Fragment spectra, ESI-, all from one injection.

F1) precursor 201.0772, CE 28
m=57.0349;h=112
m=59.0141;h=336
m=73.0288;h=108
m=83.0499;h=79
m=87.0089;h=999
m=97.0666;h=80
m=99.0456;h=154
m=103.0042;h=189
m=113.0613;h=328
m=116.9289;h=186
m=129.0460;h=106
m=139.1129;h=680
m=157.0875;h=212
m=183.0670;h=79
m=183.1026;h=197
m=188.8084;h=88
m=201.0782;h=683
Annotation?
Tentative composition C9H13O5-. The spectrum may be mixed. Eluted at 4.7 min.
Assigned peaks: m/z 57.0349 C3H5O-; m/z 59.0141 C2H3O2-; m/z 73.0288 C3H5O2-; m/z 83.0499 C5H7O-; m/z 87.0089 C3H3O3-; m/z 97.0666 C6H9O-; m/z 99.0456 C5H7O2-; m/z 103.0042 C3H3O4-; m/z 113.0613 C6H9O2-; m/z 157.0875 C8H13O3-; m/z 183.0670 C9H11O4-; m/z 201.0782 C9H13O5- (precursor)

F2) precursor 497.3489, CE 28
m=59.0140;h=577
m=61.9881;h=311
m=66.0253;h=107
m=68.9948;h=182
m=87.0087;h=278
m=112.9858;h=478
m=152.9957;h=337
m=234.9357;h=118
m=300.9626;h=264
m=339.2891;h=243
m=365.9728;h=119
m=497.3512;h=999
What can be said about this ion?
Tentative composition C28H49O7-. This scan alone may not settle the call. The spectrum may be mixed. Eluted at 4.7 min.

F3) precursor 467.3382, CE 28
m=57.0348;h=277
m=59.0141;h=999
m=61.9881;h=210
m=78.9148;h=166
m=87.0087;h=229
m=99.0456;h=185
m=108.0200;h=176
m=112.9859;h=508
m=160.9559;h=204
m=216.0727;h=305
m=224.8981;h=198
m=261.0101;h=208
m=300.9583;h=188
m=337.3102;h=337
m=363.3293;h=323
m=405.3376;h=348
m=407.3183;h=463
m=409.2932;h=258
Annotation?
The ion is C27H47O6-. The spectrum may be mixed. Eluted at 4.7 min.

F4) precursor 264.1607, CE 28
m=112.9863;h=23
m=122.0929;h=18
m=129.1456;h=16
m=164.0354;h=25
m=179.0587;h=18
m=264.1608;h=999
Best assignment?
Tentative composition C15H22NO3-. Eluted at 4.7 min.

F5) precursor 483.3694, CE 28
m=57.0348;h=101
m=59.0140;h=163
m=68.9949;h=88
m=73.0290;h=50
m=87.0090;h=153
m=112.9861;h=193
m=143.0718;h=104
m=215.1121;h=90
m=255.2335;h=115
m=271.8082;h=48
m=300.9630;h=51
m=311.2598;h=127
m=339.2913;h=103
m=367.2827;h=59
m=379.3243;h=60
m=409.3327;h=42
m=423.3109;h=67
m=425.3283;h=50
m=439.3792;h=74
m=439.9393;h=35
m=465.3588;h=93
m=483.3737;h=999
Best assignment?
Losses from the precursor: H2O to 465.3588, CO2 to 439.3792. Low-mass fragments fit 143.0718 C7H11O3-, 87.0090 C3H3O3-, 73.0290 C3H5O2-, 59.0140 C2H3O2-, 57.0348 C3H5O-. No formula scored well. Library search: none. Eluted at 4.7 min.

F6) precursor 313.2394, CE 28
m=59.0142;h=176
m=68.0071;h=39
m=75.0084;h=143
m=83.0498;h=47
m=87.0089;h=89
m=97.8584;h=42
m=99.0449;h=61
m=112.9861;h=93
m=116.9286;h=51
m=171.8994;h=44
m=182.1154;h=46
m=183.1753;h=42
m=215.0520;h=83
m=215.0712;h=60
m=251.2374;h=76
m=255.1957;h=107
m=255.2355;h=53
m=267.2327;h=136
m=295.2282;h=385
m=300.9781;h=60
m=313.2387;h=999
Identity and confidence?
Tentative composition C18H33O4-. The spectrum may be mixed. Eluted at 4.7 min.
Assigned peaks: m/z 59.0142 C2H3O2-; m/z 75.0084 C2H3O3-; m/z 83.0498 C5H7O-; m/z 87.0089 C3H3O3-; m/z 99.0449 C5H7O2-; m/z 183.1753 C12H23O-; m/z 267.2327 C17H31O2-; m/z 295.2282 C18H31O3-; m/z 313.2387 C18H33O4- (precursor)

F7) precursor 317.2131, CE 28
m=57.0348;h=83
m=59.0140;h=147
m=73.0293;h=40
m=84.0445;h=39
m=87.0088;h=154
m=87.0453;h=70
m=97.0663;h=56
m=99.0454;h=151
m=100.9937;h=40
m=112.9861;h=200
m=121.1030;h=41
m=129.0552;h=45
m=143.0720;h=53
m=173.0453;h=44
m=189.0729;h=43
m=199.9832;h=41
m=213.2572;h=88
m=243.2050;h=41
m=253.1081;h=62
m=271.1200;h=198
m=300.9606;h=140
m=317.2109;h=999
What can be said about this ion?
Tentative composition C20H29O3-. The spectrum may be mixed. Eluted at 4.7 min.

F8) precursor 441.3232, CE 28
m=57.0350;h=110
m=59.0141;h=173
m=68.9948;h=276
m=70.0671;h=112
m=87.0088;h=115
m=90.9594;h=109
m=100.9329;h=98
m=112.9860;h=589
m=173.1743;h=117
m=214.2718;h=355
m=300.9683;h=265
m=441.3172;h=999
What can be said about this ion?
Low-mass fragments fit 87.0088 C3H3O3-, 59.0141 C2H3O2-, 57.0350 C3H5O-. No formula scored well. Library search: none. The spectrum may be mixed. Eluted at 4.7 min.

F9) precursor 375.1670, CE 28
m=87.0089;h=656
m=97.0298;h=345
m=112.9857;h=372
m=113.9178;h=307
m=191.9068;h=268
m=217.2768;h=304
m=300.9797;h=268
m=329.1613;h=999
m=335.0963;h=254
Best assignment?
Tentative composition C17H27O9-. Eluted at 4.7 min.
Assigned peaks: m/z 87.0089 C3H3O3-; m/z 97.0298 C5H5O2-; m/z 329.1613 C16H25O7-

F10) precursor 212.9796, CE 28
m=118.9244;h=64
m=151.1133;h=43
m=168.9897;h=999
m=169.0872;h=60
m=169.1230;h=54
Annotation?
Likely PFBA, O=C(O)C(F)(F)C(F)(F)C(F)(F)F or a close isomer (C4HF7O2, [M-H]-). Likely class: Alkyl halides. Eluted at 4.8 min.
Chance of each structure for C4HF7O2 [M-H]-: PFBA, O=C(O)C(F)(F)C(F)(F)C(F)(F)F 49%; none of these 51%
Assigned peaks: m/z 168.9897 C3F7-

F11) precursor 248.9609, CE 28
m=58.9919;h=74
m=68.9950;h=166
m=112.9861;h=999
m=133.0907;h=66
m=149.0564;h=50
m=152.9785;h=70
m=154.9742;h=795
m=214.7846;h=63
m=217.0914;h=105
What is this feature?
Reads as inorganic or metal-containing ion. Eluted at 4.8 min.

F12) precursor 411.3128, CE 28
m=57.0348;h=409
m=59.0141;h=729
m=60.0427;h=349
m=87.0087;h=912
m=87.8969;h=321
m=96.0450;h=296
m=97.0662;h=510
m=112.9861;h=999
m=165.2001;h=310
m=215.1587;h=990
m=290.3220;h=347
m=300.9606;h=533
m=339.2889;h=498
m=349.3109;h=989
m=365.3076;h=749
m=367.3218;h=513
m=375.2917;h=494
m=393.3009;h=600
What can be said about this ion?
Tentative composition C24H43O5-. This scan alone may not settle the call. The spectrum may be mixed. Eluted at 4.8 min.
Assigned peaks: m/z 57.0348 C3H5O-; m/z 59.0141 C2H3O2-; m/z 87.0087 C3H3O3-; m/z 97.0662 C6H9O-; m/z 349.3109 C23H41O2-; m/z 365.3076 C23H41O3-; m/z 367.3218 C23H43O3-; m/z 375.2917 C24H39O3-; m/z 393.3009 C24H41O4-

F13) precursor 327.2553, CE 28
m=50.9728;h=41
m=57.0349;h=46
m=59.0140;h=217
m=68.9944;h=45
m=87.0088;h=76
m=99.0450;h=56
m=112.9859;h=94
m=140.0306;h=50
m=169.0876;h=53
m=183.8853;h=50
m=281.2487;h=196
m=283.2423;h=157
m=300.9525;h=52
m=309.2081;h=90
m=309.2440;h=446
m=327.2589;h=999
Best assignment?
Losses from the precursor: H2O to 309.2440, CH2O2 to 281.2487. Ranked ion formulas (unconfirmed): C19H35O4- 0.94. If C19H35O4-: fragments: 309.2440 C19H33O3-, 281.2487 C18H33O2-, 169.0876 C9H13O3-, 99.0450 C5H7O2-, 87.0088 C3H3O3-, 59.0140 C2H3O2-, 57.0349 C3H5O-. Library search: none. The spectrum may be mixed. Eluted at 4.8 min.

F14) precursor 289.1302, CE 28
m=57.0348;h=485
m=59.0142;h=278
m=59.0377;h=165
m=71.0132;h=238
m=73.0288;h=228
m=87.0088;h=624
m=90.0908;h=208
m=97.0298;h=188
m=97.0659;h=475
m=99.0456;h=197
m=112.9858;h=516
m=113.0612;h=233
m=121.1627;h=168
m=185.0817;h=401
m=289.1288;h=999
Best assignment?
Tentative composition C13H21O7-. Eluted at 4.8 min.
Assigned peaks: m/z 57.0348 C3H5O-; m/z 59.0142 C2H3O2-; m/z 71.0132 C3H3O2-; m/z 73.0288 C3H5O2-; m/z 87.0088 C3H3O3-; m/z 97.0298 C5H5O2-; m/z 97.0659 C6H9O-; m/z 99.0456 C5H7O2-; m/z 113.0612 C6H9O2-; m/z 185.0817 C9H13O4-; m/z 289.1288 C13H21O7- (precursor)

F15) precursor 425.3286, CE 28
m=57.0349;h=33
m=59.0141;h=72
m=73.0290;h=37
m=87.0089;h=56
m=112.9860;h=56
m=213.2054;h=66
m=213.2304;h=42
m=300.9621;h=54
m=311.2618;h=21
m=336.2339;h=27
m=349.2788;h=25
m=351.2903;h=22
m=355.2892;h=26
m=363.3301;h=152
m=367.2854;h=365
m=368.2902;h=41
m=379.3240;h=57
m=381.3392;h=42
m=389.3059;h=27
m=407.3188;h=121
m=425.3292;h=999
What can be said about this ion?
Tentative composition C25H45O5-. Eluted at 4.8 min.
Assigned peaks: m/z 57.0349 C3H5O-; m/z 59.0141 C2H3O2-; m/z 73.0290 C3H5O2-; m/z 87.0089 C3H3O3-; m/z 351.2903 C22H39O3-; m/z 367.2854 C22H39O4-; m/z 381.3392 C24H45O3-; m/z 389.3059 C25H41O3-; m/z 407.3188 C25H43O4-; m/z 425.3292 C25H45O5- (precursor)

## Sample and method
Species: Mus musculus
Instrument: Thermo Q Exactive HF hybrid Orbitrap
This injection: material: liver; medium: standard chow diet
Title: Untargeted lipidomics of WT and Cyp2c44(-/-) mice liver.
